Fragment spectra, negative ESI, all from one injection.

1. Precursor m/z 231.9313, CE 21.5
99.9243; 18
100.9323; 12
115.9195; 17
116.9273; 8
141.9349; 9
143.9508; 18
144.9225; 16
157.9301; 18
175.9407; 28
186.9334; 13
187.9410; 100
Likely inorganic or metal-containing ion. Confidence 0.80. Retention time: 24.3 min.

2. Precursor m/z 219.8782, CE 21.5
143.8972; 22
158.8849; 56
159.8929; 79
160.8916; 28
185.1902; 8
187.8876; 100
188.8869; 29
Likely inorganic or metal-containing ion. Confidence 0.80. Retention time: 24.4 min.

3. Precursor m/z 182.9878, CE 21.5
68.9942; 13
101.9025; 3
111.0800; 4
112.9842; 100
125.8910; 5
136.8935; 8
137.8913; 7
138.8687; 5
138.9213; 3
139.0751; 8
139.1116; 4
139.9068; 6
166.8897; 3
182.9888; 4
Likely inorganic or metal-containing ion. A better scan would help confirm this. Confidence 0.78. Retention time: 24.4 min.

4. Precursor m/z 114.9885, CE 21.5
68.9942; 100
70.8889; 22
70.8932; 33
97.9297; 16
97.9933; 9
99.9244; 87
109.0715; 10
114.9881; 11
Likely inorganic or metal-containing ion. A better scan would help confirm this. Confidence 0.78. The spectrum may be mixed. Retention time: 24.3 min.

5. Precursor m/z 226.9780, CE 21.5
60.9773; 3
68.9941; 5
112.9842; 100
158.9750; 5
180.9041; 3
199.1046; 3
Likely inorganic or metal-containing ion. A better scan would help confirm this. Confidence 0.78. Retention time: 24.3 min.

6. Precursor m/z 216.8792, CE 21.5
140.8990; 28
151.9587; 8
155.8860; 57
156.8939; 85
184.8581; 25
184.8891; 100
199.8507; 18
Likely inorganic or metal-containing ion. Confidence 0.80. Retention time: 24.4 min.

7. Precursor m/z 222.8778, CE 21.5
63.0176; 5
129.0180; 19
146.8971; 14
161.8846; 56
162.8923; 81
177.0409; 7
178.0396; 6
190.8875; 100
Likely inorganic or metal-containing ion. Confidence 0.80. Retention time: 24.4 min.

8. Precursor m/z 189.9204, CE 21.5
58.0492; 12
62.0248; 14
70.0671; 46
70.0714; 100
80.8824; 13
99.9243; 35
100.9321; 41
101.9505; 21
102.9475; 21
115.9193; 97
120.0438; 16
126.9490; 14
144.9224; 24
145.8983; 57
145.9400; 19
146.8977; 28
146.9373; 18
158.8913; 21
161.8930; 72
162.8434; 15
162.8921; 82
Likely inorganic or metal-containing ion. Confidence 0.80. Retention time: 24.3 min.

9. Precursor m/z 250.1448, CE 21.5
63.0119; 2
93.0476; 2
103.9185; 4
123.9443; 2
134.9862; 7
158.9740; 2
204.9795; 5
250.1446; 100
Likely inorganic or metal-containing ion. A better scan would help confirm this. Confidence 0.78. Retention time: 24.3 min.

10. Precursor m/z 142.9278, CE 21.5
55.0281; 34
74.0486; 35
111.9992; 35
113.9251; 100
Likely inorganic or metal-containing ion. A better scan would help confirm this. Confidence 0.78. The spectrum may be mixed. Retention time: 24.4 min.

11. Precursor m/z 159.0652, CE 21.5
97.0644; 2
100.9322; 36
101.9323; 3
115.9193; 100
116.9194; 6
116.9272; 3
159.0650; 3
Likely inorganic or metal-containing ion. Confidence 0.80. The spectrum may be mixed. Retention time: 24.3 min.

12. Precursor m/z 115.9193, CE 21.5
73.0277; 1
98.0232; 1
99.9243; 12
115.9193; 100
Likely inorganic or metal-containing ion. Confidence 0.80. Retention time: 24.3 min.

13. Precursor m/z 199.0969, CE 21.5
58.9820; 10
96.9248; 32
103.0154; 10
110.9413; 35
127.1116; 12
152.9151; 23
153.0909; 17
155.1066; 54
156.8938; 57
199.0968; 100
Neutral losses: CO2 to 155.1066, CH2O2 to 153.0909. The spectrum may be mixed. Retention time: 24.3 min.

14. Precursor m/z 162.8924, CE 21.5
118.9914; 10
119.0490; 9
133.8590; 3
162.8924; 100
Likely inorganic or metal-containing ion. A better scan would help confirm this. Confidence 0.78. The spectrum may be mixed. Retention time: 24.4 min.

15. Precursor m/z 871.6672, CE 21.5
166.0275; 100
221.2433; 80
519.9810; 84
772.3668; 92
Ion formula probably C53H91O9-. A better scan would help confirm this. Much of the strong signal is not assigned to this ion. Retention time: 24.3 min.

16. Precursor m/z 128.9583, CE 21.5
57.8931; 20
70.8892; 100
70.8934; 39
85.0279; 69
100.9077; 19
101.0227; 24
Likely inorganic or metal-containing ion. A better scan would help confirm this. Confidence 0.78. The spectrum may be mixed. Retention time: 24.3 min.

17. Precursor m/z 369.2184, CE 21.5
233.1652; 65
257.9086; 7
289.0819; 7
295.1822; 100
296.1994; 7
Ion formula probably C22H29N2O3-. A better scan would help confirm this. Confidence 0.82. Retention time: 24.3 min.
Peak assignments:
  295.1822 C19H23N2O-
  233.1652 C14H21N2O-

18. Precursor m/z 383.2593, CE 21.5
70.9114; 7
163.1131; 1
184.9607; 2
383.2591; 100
Ion formula probably C25H35O3-. A better scan would help confirm this. Retention time: 24.3 min.

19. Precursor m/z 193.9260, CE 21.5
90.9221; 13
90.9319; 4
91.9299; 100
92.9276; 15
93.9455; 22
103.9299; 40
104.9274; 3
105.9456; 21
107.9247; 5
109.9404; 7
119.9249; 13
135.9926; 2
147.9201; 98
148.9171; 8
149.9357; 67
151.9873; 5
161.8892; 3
Likely inorganic or metal-containing ion. Confidence 0.80. Retention time: 24.3 min.

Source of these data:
Sample origin: Solanum lycopersicum
MS platform: Thermo Q Exactive Plus Orbitrap
Preparation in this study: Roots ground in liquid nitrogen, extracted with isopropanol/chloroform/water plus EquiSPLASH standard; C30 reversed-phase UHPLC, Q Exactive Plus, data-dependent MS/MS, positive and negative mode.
Method: C30 reversed phase, negative mode
Extract: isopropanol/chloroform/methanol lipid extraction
Material: roots
Strain: Moneymaker
Treatment: hypoxia (48 h waterlogging)
Study: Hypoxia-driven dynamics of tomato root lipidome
